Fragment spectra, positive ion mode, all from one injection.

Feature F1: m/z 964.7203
strong (>30%): 964.7150 [C48H102NO17+ (precursor)] 117.0909 [C6H13O2+] 131.0862 [C10H11+] 291.2155 [C15H31O5+]
medium (5-30%): 115.0753 [C6H11O2+] 161.1152 425.3126 89.0571 465.3379 [C31H45O3+] 175.1380 101.0966 [C6H13O+] 767.4633 233.1758 [C12H25O4+] 341.0174 [C6H13O16+] 392.8772 177.1102
weak (<5%): 947.6443
Assignment: Tentative composition C48H102NO17+. This scan alone may not settle the call. Eluted at 188 s.

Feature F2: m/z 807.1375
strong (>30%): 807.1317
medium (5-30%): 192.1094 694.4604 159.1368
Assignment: Tentative composition C40H32KO16+. This ion alone may not settle the call. Eluted at 173 s.

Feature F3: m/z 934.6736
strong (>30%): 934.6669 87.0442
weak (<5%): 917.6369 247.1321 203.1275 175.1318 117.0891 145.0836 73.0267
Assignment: Neutral losses: NH3 to 917.6369. Fragments with one fitting formula: 87.0442 C4H7O2+. Formula: undetermined. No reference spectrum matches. Eluted at 186 s.

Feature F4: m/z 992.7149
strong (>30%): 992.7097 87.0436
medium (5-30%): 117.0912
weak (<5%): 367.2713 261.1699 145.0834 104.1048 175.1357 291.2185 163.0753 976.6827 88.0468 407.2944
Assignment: Fragments with one fitting formula: 117.0912 C6H13O2+, 87.0436 C4H7O2+. Formula: undetermined. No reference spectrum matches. Eluted at 188 s.

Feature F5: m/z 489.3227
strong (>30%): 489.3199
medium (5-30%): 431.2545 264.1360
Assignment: Tentative composition C24H50KO7+. This ion alone may not settle the call. Eluted at 213 s.

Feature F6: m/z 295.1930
strong (>30%): 85.0278 [C4H5O2+] 111.1160 [C8H15+] 231.0797
medium (5-30%): 137.0957 [C9H13O+] 207.1023 [C12H15O3+ (loss of C5H12O)] 185.1177 [C10H17O3+] 138.1346 123.1095 250.1953 136.9401
Assignment: Tentative composition C17H27O4+. Eluted at 151 s.
Possible structures for C17H26O4 [M+H]+ (probability): dicyclohexyl 2-methylidenebutanedioate, C=C(CC(=O)OC1CCCCC1)C(=O)OC1CCCCC1: 0.14; something else: 0.86

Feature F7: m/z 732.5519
strong (>30%): 732.5469 [C36H78NO13+ (precursor)] 715.5171 [C36H75O13+ (loss of NH3)]
medium (5-30%): 117.0907 [C6H13O2+] 87.0416 60.0532 161.1176 [C8H17O3+ (*C(C)OCC(C)OCC(C)O)] 115.0750 [C6H11O2+] 714.4099
weak (<5%): 315.2750 233.1768 [C15H23NO+•] 184.0779 695.3635
Assignment: [M+NH4]+ of C36H74O13, probably PPG (12), CC(O)COC(C)COC(C)COC(C)COC(C)COC(C)COC(C)COC(C)COC(C)COC(C)COC(C)COC(C)CO. This scan alone may not settle the call. Eluted at 168 s.
Possible structures for C36H74O13 [M+NH4]+ (probability): PPG (12), CC(O)COC(C)COC(C)COC(C)COC(C)COC(C)COC(C)COC(C)COC(C)COC(C)COC(C)COC(C)CO: 0.75; something else: 0.25

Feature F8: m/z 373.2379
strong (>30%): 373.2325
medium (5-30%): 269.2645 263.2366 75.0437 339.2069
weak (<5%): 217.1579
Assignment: Tentative composition C18H38KO5+. This ion alone may not settle the call. Eluted at 192 s.

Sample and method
Acquired on: 6560 Q-TOF LC/MS
Preparation in this study: Lipid extraction of zebrafish liver; LC-MS/MS on an Agilent 6560 ion mobility Q-TOF, MS2 acquisition of pooled QC samples.
Study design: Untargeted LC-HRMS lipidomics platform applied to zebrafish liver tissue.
Sample: run type: pooled QC
Data set: Lipidomics of zebrafish liver tissues
